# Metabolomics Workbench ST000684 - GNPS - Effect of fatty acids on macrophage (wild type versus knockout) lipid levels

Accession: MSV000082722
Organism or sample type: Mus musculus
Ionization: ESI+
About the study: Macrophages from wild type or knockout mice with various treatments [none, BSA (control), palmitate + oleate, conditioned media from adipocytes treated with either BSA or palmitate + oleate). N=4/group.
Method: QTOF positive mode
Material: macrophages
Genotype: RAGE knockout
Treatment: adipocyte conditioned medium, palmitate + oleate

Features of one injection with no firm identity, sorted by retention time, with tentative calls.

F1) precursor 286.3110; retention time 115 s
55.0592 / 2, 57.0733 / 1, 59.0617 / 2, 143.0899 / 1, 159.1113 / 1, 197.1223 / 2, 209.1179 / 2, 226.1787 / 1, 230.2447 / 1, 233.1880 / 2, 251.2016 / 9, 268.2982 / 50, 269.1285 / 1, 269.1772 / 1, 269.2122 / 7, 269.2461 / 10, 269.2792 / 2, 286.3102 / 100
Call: Formula candidates: C18H40NO+ (20% of fragment height). If right, neutral C18H39NO, [M+H]+.

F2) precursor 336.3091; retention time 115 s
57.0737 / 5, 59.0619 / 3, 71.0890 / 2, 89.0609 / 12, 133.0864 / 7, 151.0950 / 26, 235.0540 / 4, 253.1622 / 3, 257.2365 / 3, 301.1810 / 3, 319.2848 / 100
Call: [M+NH4]+ of C18H38O4; a weak lead is Triethylene Glycol Monododecyl Ether, CCCCCCCCCCCCOCCOCCOCCO or something close to it. A better scan would help confirm this. Estimated probability 0.59.
Structure candidates for C18H38O4 [M+NH4]+, most likely first: 59% Triethylene Glycol Monododecyl Ether, CCCCCCCCCCCCOCCOCCOCCO; 41% not listed

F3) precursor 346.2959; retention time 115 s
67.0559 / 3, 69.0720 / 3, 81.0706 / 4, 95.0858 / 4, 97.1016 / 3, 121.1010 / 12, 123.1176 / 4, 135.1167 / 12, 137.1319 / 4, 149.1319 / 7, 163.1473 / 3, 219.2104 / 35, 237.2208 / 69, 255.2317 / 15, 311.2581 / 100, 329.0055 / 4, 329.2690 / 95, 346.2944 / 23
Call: Likely formula C19H36O4 ([M+NH4]+, ion C19H40NO4+). Class: Glycerolipids. Estimated probability 0.98.

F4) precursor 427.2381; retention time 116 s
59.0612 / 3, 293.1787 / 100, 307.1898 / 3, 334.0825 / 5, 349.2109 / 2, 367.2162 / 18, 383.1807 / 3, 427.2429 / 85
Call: Formula candidates: C19H41O6P2+ (54% of fragment height); C20H35N4O4S+ (59% of fragment height). Precursor loses C2H4O2 to 367.2162.

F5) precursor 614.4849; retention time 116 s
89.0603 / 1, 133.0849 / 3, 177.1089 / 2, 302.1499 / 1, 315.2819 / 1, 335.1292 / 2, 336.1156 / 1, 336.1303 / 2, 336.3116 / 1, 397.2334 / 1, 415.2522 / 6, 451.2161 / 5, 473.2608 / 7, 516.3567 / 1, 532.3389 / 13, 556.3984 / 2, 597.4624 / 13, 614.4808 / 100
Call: The ion is C31H68NO10+. A better scan would help confirm this.

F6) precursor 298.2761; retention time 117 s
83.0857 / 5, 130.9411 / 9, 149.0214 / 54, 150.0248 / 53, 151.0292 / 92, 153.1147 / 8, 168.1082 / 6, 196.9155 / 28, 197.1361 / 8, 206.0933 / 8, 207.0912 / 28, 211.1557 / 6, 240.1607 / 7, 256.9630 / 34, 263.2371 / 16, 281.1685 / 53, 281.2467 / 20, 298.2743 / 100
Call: By mass alone: 83.0857 C6H11+.

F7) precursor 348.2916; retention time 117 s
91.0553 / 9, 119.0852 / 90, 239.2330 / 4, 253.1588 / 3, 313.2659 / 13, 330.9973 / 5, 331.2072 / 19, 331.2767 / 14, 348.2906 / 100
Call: Formula candidates: C22H38NO2+ (30% of fragment height). By mass alone: 119.0852 C9H11+.

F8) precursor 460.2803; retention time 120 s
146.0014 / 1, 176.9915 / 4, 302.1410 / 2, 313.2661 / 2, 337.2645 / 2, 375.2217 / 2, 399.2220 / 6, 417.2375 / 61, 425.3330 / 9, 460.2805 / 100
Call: Probably LPE O-16:1, C21H44NO6P, as [M+Na]+. Another ion of the same compound would help confirm this. Estimated probability 0.87.

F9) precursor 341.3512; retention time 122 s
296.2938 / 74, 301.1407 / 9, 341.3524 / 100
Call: Best ion formula, uncertain: C21H45N2O+. Estimated probability 0.77.
Structure candidates for C21H44N2O [M+H]+, most likely first: 34% N-[3-(dimethylamino)propyl]hexadecanamide, CCCCCCCCCCCCCCCC(=O)NCCCN(C)C; 66% not listed

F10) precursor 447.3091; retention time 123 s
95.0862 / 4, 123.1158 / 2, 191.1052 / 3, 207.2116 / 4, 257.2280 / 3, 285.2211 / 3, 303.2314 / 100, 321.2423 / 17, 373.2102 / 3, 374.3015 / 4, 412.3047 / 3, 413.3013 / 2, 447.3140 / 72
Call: Formula candidates: C27H43O5+ (60% of fragment height).

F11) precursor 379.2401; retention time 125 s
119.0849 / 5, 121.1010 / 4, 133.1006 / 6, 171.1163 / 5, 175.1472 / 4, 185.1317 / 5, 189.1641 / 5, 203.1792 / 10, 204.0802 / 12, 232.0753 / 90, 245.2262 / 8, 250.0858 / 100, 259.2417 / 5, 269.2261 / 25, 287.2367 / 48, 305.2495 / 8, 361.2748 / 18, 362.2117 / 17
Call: [M+NH4]+ of C24H27NO2; best candidate, uncertain: Octocrylene, CCCCC(CC)COC(=O)C(C#N)=C(c1ccccc1)c1ccccc1. Estimated probability 0.64.
Structure candidates for C24H27NO2 [M+NH4]+, most likely first: 64% Octocrylene, CCCCC(CC)COC(=O)C(C#N)=C(c1ccccc1)c1ccccc1; 19% octyl 2-cyano-3,3-diphenylprop-2-enoate, CCCCCCCCOC(=O)C(C#N)=C(c1ccccc1)c1ccccc1; 3% octan-2-yl 2-cyano-3,3-diphenylprop-2-enoate, CCCCCCC(C)OC(=O)C(C#N)=C(c1ccccc1)c1ccccc1; 14% not listed

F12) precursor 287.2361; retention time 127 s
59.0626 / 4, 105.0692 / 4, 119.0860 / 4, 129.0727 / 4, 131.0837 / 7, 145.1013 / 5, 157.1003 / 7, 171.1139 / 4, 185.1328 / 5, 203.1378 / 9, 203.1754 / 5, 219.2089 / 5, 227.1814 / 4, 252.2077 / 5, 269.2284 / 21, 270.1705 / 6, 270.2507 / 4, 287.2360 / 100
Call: Best ion formula, uncertain: C20H31O+. May be an in-source fragment.

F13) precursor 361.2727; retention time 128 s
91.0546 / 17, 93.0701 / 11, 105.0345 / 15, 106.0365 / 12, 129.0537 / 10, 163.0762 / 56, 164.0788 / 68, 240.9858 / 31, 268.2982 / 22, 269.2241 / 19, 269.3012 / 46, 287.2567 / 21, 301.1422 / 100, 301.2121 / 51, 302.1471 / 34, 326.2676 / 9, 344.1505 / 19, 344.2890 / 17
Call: Best ion formula, uncertain: C23H37O3+. A better scan would help confirm this.

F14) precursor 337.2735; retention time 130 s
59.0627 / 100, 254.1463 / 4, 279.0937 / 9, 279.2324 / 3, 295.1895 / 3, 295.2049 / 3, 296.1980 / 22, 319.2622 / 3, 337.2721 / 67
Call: Best ion formula, uncertain: C21H37O3+.

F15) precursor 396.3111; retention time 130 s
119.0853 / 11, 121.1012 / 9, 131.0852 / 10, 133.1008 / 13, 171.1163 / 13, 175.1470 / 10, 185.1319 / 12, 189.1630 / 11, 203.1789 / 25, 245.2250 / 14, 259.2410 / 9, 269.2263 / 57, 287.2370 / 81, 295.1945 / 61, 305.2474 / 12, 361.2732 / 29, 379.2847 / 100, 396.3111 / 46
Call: Tentatively the lipid MG 20:4 (C23H38O4, [M+NH4]+). Estimated probability 0.65.

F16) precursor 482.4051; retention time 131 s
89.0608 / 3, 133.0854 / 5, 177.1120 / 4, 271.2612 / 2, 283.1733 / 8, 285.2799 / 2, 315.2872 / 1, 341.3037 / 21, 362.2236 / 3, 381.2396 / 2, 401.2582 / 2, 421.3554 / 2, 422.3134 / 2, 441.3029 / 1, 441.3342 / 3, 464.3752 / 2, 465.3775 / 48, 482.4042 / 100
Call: Likely formula C25H52O7 ([M+NH4]+, ion C25H56NO7+). Class: Organooxygen compounds. A better scan would help confirm this. Estimated probability 0.88.
Structure candidates for C25H52O7 [M+NH4]+, most likely first: 20% CCCCCCCCCCCCCOCCOCCOCCOCCOCCOCCO; 9% CCCCCCCCCCCC(C)OCCOCCOCCOCCOCCOCCO (in silico); 71% not listed

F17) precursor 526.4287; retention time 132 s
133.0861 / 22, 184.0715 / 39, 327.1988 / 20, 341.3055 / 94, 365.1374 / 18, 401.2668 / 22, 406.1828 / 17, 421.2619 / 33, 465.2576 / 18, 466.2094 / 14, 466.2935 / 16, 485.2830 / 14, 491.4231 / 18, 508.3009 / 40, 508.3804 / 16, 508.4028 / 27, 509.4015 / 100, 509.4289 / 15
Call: Precursor loses NH3 to 509.4015. By mass alone: 133.0861 C6H13O3+. Possible markers: 133.0861 (polyethylene glycol unit).

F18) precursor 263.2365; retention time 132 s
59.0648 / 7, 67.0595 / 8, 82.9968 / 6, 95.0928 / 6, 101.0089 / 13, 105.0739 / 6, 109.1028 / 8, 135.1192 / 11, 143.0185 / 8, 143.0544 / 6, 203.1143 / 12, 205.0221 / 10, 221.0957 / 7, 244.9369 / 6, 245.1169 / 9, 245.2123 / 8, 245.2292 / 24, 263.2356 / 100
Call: The ion is C18H31O+. A better scan would help confirm this.

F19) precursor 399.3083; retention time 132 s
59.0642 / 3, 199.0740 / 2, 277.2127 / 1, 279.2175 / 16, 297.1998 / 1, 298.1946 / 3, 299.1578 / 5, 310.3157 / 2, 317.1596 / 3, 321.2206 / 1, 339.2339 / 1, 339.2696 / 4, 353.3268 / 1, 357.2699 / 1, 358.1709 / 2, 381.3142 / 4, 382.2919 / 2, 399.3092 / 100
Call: Best ion formula, uncertain: C21H44NaO5+. Another ion of the same compound would help confirm this.

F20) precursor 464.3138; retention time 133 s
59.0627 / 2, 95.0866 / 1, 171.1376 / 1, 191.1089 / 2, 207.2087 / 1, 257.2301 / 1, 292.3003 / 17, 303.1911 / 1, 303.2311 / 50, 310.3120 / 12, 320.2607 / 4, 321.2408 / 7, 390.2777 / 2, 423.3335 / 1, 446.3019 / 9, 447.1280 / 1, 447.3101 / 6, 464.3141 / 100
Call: Tentatively the lipid LPE O-18:2 (C23H46NO6P, [M+H]+). Estimated probability 0.53.

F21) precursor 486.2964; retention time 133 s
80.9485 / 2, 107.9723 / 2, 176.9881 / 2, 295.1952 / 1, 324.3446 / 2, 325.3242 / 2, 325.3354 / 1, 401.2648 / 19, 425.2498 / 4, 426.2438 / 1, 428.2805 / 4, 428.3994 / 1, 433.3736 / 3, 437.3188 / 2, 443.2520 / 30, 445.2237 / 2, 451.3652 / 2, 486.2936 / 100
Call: Probably LPE O-18:2, C23H46NO6P, as [M+Na]+. A better scan would help confirm this. Estimated probability 0.83.

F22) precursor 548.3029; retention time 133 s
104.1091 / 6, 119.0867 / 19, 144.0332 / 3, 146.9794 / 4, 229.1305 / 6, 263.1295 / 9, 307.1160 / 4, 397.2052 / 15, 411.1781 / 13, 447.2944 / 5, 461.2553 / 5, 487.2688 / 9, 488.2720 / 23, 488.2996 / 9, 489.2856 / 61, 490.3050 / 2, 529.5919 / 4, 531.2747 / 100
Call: Precursor loses NH3 to 531.2747.

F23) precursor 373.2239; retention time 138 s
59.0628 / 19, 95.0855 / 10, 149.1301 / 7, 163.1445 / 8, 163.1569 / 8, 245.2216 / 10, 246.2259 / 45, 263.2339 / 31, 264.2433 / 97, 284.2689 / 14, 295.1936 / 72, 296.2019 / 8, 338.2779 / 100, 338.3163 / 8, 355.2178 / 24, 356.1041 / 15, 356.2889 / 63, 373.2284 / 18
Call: By mass alone: 95.0855 C7H11+.

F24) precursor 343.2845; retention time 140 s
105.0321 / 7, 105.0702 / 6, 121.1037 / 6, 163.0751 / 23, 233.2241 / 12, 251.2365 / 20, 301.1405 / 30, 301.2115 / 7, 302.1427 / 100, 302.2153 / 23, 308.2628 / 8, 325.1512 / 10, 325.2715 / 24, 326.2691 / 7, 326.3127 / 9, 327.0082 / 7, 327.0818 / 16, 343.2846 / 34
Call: Best ion formula, uncertain: C20H39O4+.

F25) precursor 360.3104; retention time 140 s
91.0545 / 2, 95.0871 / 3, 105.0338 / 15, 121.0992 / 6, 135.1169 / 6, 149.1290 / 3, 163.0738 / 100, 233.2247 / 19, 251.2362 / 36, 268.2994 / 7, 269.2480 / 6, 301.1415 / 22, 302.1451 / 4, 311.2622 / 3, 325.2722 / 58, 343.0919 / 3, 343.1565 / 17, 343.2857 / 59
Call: Best ion formula, uncertain: C20H42NO4+. Another ion of the same compound would help confirm this. Estimated probability 0.68.
